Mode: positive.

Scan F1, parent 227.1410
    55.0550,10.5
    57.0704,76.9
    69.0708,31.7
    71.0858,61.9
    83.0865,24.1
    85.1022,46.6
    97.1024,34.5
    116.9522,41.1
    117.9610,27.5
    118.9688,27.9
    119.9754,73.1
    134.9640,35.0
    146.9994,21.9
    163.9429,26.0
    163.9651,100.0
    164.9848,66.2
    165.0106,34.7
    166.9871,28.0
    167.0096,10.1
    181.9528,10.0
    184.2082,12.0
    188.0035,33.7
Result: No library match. Formula: undetermined. Small ions: 97.1024 C7H13+, 85.1022 C6H13+, 83.0865 C6H11+, 71.0858 C5H11+, 69.0708 C5H9+, 57.0704 C4H9+, 55.0550 C4H7+. RT = 5.5 min

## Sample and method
Organism: Mus musculus
Mass spectrometer: Q-Exactive
Preparation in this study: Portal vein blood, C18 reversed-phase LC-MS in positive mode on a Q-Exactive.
Sample: genotype: LDLR knockout; time: 4 weeks; treatment: intermittent hypoxia (IHH); medium: high-fat diet; latitude and longitude as deposited: 32.84 N, 117.26 W; material: portal vein blood; method: C18 reversed-phase, positive mode, Q-Exactive
Study: Mouse Blood Metabolites
